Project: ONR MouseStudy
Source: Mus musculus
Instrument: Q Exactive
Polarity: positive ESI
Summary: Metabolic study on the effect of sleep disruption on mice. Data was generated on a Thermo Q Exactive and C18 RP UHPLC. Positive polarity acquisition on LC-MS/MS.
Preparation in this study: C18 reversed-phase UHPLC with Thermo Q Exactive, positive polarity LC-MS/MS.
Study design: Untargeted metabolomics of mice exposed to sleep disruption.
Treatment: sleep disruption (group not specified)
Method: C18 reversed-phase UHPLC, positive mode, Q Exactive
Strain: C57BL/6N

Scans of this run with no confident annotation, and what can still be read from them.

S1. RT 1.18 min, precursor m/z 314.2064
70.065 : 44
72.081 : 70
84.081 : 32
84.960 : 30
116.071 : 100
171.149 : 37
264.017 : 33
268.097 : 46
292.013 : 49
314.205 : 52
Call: Low-mass fragments fit 116.071 C5H10NO2+, 84.081 C5H10N+, 72.081 C4H10N+, 70.065 C4H8N+. No confident formula. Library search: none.

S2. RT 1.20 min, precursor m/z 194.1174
58.066 : 15 = C3H8N+
89.060 : 3
105.070 : 3 = C8H9+ (C3H7NO2 lost)
107.049 : 3 = C7H7O+ (C4H9NO lost)
135.044 : 52 = C8H7O2+ (C3H9N lost)
136.048 : 4
145.028 : 2
170.972 : 4
177.055 : 6
194.117 : 100 = C11H16NO2+ precursor
Call: Tentatively (4-carboxyphenyl)methyl-trimethylazanium, C[N+](C)(C)Cc1ccc(C(=O)O)cc1 (C11H16NO2, [M]+).
Candidates for C11H16NO2 [M]+, with the chance of each: (4-carboxyphenyl)methyl-trimethylazanium, C[N+](C)(C)Cc1ccc(C(=O)O)cc1: 0.54; (3-carboxyphenyl)methyl-trimethylazanium, C[N+](C)(C)Cc1cccc(C(=O)O)c1: 0.06; something else: 0.40

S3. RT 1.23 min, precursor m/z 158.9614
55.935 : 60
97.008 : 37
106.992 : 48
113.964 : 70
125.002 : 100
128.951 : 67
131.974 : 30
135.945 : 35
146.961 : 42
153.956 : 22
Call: Reads as inorganic or metal-containing ion.

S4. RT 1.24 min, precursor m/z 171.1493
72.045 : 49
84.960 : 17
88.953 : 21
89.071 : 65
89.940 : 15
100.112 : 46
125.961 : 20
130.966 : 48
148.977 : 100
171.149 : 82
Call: Best ion formula, uncertain: C9H19N2O+.

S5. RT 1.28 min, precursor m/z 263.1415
70.065 : 33 = C4H8N+
84.081 : 6 = C5H10N+
86.097 : 100 = C5H12N+
87.100 : 6
150.058 : 21 = C5H12NO2S+
239.023 : 7
263.140 : 13 = C11H23N2O3S+ precursor
Call: Likely formula C11H22N2O3S ([M+H]+, ion C11H23N2O3S+). Likely class: Carboxylic acids and derivatives.
Candidates for C11H22N2O3S [M+H]+, with the chance of each: Leu-met, CSCCC(NC(=O)C(N)CC(C)C)C(=O)O: 0.17; H-Ile-Met-OH, CCC(C)C(N)C(=O)NC(CCSC)C(=O)O: 0.07; something else: 0.76

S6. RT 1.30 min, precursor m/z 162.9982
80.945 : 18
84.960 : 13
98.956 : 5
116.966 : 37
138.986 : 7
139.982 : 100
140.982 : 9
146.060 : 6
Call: Reads as inorganic or metal-containing ion.

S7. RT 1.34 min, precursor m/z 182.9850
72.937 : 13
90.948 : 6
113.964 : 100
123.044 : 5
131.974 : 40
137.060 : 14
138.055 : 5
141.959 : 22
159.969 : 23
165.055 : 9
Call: Reads as inorganic or metal-containing ion.

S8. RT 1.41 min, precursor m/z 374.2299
70.065 : 5 = C4H8N+
84.081 : 6 = C5H10N+
86.097 : 100 = C5H12N+
87.100 : 5
129.102 : 4 = C6H13N2O+
148.060 : 11 = C5H10NO4+
199.180 : 32 = C11H23N2O+
200.184 : 5
227.175 : 16 = C12H23N2O2+
261.144 : 11 = C11H21N2O5+
Call: Tentatively Ile-Ile-Glu, CCC(C)C(N)C(=O)NC(C(=O)NC(CCC(=O)O)C(=O)O)C(C)CC or a related isomer (C17H31N3O6, [M+H]+).
Candidates for C17H31N3O6 [M+H]+, with the chance of each: Ile-Ile-Glu, CCC(C)C(N)C(=O)NC(C(=O)NC(CCC(=O)O)C(=O)O)C(C)CC: 0.17; Leu-Leu-Glu, CC(C)CC(N)C(=O)NC(CC(C)C)C(=O)NC(CCC(=O)O)C(=O)O: 0.10; Ile-Leu-Glu, CCC(C)C(N)C(=O)NC(CC(C)C)C(=O)NC(CCC(=O)O)C(=O)O: 0.07; Leu-Ile-Glu, CCC(C)C(NC(=O)C(N)CC(C)C)C(=O)NC(CCC(=O)O)C(=O)O: 0.05; something else: 0.61

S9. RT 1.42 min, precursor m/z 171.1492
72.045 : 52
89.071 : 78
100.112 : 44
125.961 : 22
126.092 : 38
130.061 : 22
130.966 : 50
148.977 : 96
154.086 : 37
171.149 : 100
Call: Likely formula C9H18N2O ([M+H]+, ion C9H19N2O+).

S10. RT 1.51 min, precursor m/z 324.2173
70.065 : 8 = C4H8N+
84.081 : 12 = C5H10N+
86.097 : 10 = C5H12N+
111.044 : 8 = C6H7O2+
207.113 : 19
248.165 : 9 = C15H22NO2+ (C3H8O2 lost)
278.113 : 12
306.206 : 41 = C18H28NO3+ (H2O lost)
307.209 : 7
324.217 : 100 = C18H30NO4+ precursor
Call: Best ion formula, uncertain: C18H30NO4+.

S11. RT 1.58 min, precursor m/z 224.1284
58.066 : 14 = C3H8N+
79.054 : 9 = C6H7+
93.070 : 27 = C7H9+
121.065 : 25 = C8H9O+
162.055 : 10 = C9H8NO2+ (C3H10O lost)
165.055 : 41 = C9H9O3+ (C3H9N lost)
178.050 : 19
179.117 : 12
206.045 : 19
224.128 : 100 = C12H18NO3+ precursor
Call: Best ion formula, uncertain: C12H18NO3+.

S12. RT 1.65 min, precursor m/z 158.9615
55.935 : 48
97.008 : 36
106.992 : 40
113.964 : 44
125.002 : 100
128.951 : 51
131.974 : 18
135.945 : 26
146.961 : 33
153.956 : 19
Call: Reads as inorganic or metal-containing ion.

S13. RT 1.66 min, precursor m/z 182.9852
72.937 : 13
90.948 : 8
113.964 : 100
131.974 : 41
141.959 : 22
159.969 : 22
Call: Reads as inorganic or metal-containing ion.

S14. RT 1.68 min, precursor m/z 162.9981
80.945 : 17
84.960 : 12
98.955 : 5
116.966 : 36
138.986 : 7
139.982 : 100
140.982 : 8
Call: Reads as inorganic or metal-containing ion.

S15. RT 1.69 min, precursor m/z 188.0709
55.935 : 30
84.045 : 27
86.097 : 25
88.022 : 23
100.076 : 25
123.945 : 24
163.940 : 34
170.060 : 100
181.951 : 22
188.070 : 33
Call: Ion formula C11H10NO2+; adduct and structure open. Possibly formed in the source. Some main peaks are unassigned, so the spectrum may be mixed.

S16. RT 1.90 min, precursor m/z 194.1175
58.066 : 15 = C3H8N+
59.050 : 5 = C3H7O+
133.101 : 9 = C10H13+ (CH3NO2 lost)
135.044 : 51 = C8H7O2+ (C3H9N lost)
136.047 : 5
145.028 : 4
146.060 : 4 = C9H8NO+ (C2H8O lost)
147.064 : 18
177.055 : 5
194.117 : 100 = C11H16NO2+ precursor
Call: Likely formula C11H15NO2 ([M+H]+, ion C11H16NO2+).

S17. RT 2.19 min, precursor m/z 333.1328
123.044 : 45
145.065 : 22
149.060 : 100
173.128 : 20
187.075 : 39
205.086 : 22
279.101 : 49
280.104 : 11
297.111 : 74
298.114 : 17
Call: Losses from the precursor: 2 H2O to 297.111, 3 H2O to 279.101, C6H10O4 to 187.075. Low-mass fragments fit 173.128 C8H17N2O2+, 123.044 C7H7O2+. No confident formula. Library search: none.

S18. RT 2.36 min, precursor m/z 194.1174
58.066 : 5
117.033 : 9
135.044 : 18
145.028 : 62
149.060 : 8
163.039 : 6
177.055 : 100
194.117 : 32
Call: Best ion formula, uncertain: C11H16NO2+. Some main peaks are unassigned, so the spectrum may be mixed.

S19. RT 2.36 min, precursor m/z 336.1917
70.065 : 11 = C4H8N+
84.081 : 11 = C5H10N+
86.097 : 57 = C5H12N+
101.060 : 16 = C5H9O2+
120.081 : 20 = C8H10N+
148.075 : 13 = C9H10NO+
166.086 : 38 = C9H12NO2+
194.081 : 33 = C10H12NO3+
290.183 : 12
336.192 : 100 = C17H26N3O4+ precursor
Call: Tentatively Ile-Gly-Phe, CCC(C)C(N)C(=O)NCC(=O)NC(Cc1ccccc1)C(=O)O or a related isomer (C17H25N3O4, [M+H]+). This scan alone may not settle the call.
Candidates for C17H25N3O4 [M+H]+, with the chance of each: Ile-Gly-Phe, CCC(C)C(N)C(=O)NCC(=O)NC(Cc1ccccc1)C(=O)O: 0.53; Leu-Gly-Phe, CC(C)CC(N)C(=O)NCC(=O)NC(Cc1ccccc1)C(=O)O: 0.14; something else: 0.33

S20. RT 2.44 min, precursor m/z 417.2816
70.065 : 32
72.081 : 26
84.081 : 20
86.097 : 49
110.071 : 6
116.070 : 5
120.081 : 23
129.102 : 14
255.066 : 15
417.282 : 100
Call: Low-mass fragments fit 120.081 C8H10N+, 116.070 C5H10NO2+, 110.071 C5H8N3+, 86.097 C5H12N+, 84.081 C5H10N+, 72.081 C4H10N+, 70.065 C4H8N+. Ranked ion formulas (unconfirmed): C18H37N6O5+ 0.29. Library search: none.

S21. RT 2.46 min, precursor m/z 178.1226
58.066 : 23 = C3H8N+
91.054 : 12 = C7H7+ (C4H9NO lost)
117.033 : 7
119.049 : 48 = C8H7O+ (C3H9N lost)
120.053 : 4
145.028 : 20
146.032 : 3
149.060 : 3
178.123 : 100 = C11H16NO+ precursor
Call: Likely formula C11H16NO ([M]+, ion C11H16NO+). This scan alone may not settle the call.
Candidates for C11H16NO [M]+, with the chance of each: (3-formylphenyl)methyl-trimethylazanium, C[N+](C)(C)Cc1cccc(C=O)c1: 0.23; trimethyl(phenacyl)azanium, C[N+](C)(C)CC(=O)c1ccccc1: 0.13; (2-formylphenyl)methyl-trimethylazanium, C[N+](C)(C)Cc1ccccc1C=O: 0.08; (4-formylphenyl)methyl-trimethylazanium, C[N+](C)(C)Cc1ccc(C=O)cc1: 0.03; something else: 0.53

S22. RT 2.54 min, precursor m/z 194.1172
58.066 : 15 = C3H8N+
93.070 : 4 = C7H9+
107.049 : 3 = C7H7O+ (C4H9NO lost)
117.033 : 4 = C8H5O+ (C3H11NO lost)
135.044 : 52 = C8H7O2+ (C3H9N lost)
136.048 : 4
145.028 : 22
149.060 : 4 = C9H9O2+ (C2H7N lost)
177.055 : 43
194.117 : 100 = C11H16NO2+ precursor
Call: Best ion formula, uncertain: C11H16NO2+.
Candidates for C11H16NO2 [M]+, with the chance of each: (4-carboxyphenyl)methyl-trimethylazanium, C[N+](C)(C)Cc1ccc(C(=O)O)cc1: 0.16; something else: 0.84

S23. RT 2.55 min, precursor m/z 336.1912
70.065 : 8 = C4H8N+
72.081 : 10 = C4H10N+
84.081 : 7 = C5H10N+
86.097 : 70 = C5H12N+
116.071 : 8 = C5H10NO2+
120.081 : 40 = C8H10N+
143.118 : 100 = C7H15N2O+
144.121 : 7
166.086 : 40 = C9H12NO2+
171.113 : 20 = C8H15N2O2+
Call: Tentatively Gly-Leu-Phe, CC(C)CC(NC(=O)CN)C(=O)NC(Cc1ccccc1)C(=O)O or a related isomer (C17H25N3O4, [M+H]+).
Candidates for C17H25N3O4 [M+H]+, with the chance of each: Gly-Leu-Phe, CC(C)CC(NC(=O)CN)C(=O)NC(Cc1ccccc1)C(=O)O: 0.12; Gly-Ile-Phe, CCC(C)C(NC(=O)CN)C(=O)NC(Cc1ccccc1)C(=O)O: 0.04; something else: 0.84

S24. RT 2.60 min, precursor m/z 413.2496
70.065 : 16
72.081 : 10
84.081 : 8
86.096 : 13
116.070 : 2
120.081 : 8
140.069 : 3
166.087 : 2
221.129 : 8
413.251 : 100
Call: Low-mass fragments fit 166.087 C9H12NO2+, 120.081 C8H10N+, 116.070 C5H10NO2+, 86.096 C5H12N+, 84.081 C5H10N+, 72.081 C4H10N+, 70.065 C4H8N+. No confident formula. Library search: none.

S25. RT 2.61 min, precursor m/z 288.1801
81.070 : 23 = C6H9+
84.081 : 24 = C5H10N+
86.097 : 27 = C5H12N+
90.977 : 76
119.086 : 22 = C9H11+
130.065 : 36 = C9H8N+
186.127 : 22 = C13H16N+
252.159 : 53 = C14H22NO3+ (2 H2O lost)
270.169 : 100 = C14H24NO4+ (H2O lost)
271.172 : 25
Call: Likely formula C14H25NO5 ([M+H]+, ion C14H26NO5+).
Candidates for C14H25NO5 [M+H]+, with the chance of each: O=C(O)CCCCCCCC(=O)CCC(=O)NCCO: 0.11; something else: 0.89

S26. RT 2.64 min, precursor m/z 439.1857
72.081 : 86 = C4H10N+
84.081 : 19 = C5H10N+
86.097 : 28 = C5H12N+
137.060 : 31 = C8H9O2+
201.055 : 77 = C12H9O3+
256.060 : 43 = C14H10NO4+
323.091 : 78 = C19H15O5+
422.160 : 86 = C24H24NO6+ (NH3 lost)
423.163 : 29
439.185 : 100 = C24H27N2O6+ precursor
Call: Likely formula C24H26N2O6 ([M+H]+, ion C24H27N2O6+).

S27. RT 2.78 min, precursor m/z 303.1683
110.071 : 4
124.076 : 28 = C7H10NO+
137.060 : 5 = C8H9O2+
180.102 : 100 = C10H14NO2+
181.106 : 14
257.129 : 15 = C15H17N2O2+ (C2H6O lost)
303.169 : 8 = C17H23N2O3+ precursor
Call: Best ion formula, uncertain: C17H23N2O3+.

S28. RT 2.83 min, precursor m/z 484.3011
70.065 : 26 = C4H8N+
84.081 : 27 = C5H10N+
86.097 : 38 = C5H12N+
110.071 : 60 = C5H8N3+
120.081 : 22 = C8H10N+
140.068 : 30
156.077 : 45 = C6H10N3O2+
180.101 : 29 = C10H14NO2+
206.117 : 25 = C12H16NO2+
484.302 : 100 = C24H42N3O7+ precursor
Call: Likely formula C24H41N3O7 ([M+H]+, ion C24H42N3O7+). This scan alone may not settle the call.

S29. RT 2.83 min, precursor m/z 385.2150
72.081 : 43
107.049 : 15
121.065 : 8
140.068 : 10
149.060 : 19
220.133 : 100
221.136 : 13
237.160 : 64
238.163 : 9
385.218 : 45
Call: Ranked ion formulas (unconfirmed): C19H33N2O4S+ 0.59. The first would be C19H32N2O4S as [M+H]+. If C19H33N2O4S+: peaks explained: 237.160 C13H21N2O2+, 220.133 C13H18NO2+, 149.060 C9H9O2+, 121.065 C8H9O+, 107.049 C7H7O+, 72.081 C4H10N+. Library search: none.

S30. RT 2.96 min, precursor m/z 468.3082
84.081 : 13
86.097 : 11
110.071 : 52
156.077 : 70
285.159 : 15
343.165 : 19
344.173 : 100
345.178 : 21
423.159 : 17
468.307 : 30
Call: Best ion formula, uncertain: C24H42N3O6+. This scan alone may not settle the call.

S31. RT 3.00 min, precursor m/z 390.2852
57.070 : 14 = C4H9+
71.086 : 16 = C5H11+
81.070 : 9 = C6H9+
86.097 : 10
95.086 : 7 = C7H11+
137.060 : 22 = C8H9O2+
149.024 : 100 = C8H5O3+
156.138 : 5 = C9H18NO+
167.034 : 10 = C8H7O4+
174.149 : 21 = C9H20NO2+
Call: Best ion formula, uncertain: C20H40NO6+. This scan alone may not settle the call.

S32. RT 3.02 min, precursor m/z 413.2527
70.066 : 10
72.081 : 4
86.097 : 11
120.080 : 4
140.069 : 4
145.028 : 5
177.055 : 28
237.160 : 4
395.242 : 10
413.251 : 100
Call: Losses from the precursor: H2O to 395.242. Low-mass fragments fit 120.080 C8H10N+, 86.097 C5H12N+, 72.081 C4H10N+, 70.066 C4H8N+. No confident formula. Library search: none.

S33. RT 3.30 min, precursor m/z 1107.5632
85.029 : 76 = C4H5O2+
91.039 : 35 = C3H7O3+
97.029 : 43 = C5H5O2+
109.101 : 34 = C8H13+
127.039 : 38 = C6H7O3+
141.018 : 100 = C6H5O4+
145.050 : 51 = C6H9O4+
163.059 : 50 = C6H11O5+
421.347 : 83 = C30H45O+
439.357 : 91 = C30H47O2+
Call: Tentatively CC1(C)CC2C3=CCC4C5(C)CCC(OC6OC(C(=O)O)C(O)C(O)C6OC6OC(CO)C(O)C(O)C6OC6OC(CO)C(O)C(O)C6O)C(C)(CO)C5CCC4(C)C3(C)CCC2(C)C(OC2OCC(O)C(O)C2O)C1O or a related isomer (C53H86O24, [M+H]+).
Candidates for C53H86O24 [M+H]+, with the chance of each: Soyasaponin A2, CC1(C)CC2C3=CCC4C5(C)CCC(OC6OC(C(=O)O)C(O)C(O)C6OC6OC(CO)C(O)C(O)C6O)C(C)(CO)C5CCC4(C)C3(C)CCC2(C)C(OC2OCC(O)C(OC3OC(CO)C(O)C(O)C3O)C2O)C1O: 0.30; CC1(C)CC2C3=CCC4C5(C)CCC(OC6OC(C(=O)O)C(O)C(O)C6OC6OC(CO)C(O)C(O)C6O)C(C)(CO)C5CCC4(C)C3(C)CCC2(C)C(OC2OCC(O)C(O)C2OC2OC(CO)C(O)C(O)C2O)C1O: 0.12; CC1(C)CC2C3=CCC4C5(C)CCC(OC6OC(C(=O)O)C(O)C(O)C6OC6OC(CO)C(O)C(O)C6OC6OC(CO)C(O)C(O)C6O)C(C)(CO)C5CCC4(C)C3(C)CCC2(C)C(OC2OCC(O)C(O)C2O)C1O: 0.06; CC1(C)CC(O)C2(CO)C(O)CC3(C)C(=CCC4C5(C)CCC(OC6OC(C(=O)O)C(O)C(OC7OCC(O)C(O)C7OC7OC(CO)C(O)C(O)C7O)C6OC6OC(CO)C(O)C(O)C6O)C(C)(C)C5CCC43C)C2C1: 0.06; something else: 0.46

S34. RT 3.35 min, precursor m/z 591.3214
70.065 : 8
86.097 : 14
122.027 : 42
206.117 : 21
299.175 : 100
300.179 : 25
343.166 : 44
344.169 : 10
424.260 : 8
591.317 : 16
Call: Low-mass fragments fit 86.097 C5H12N+, 70.065 C4H8N+. No confident formula. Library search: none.
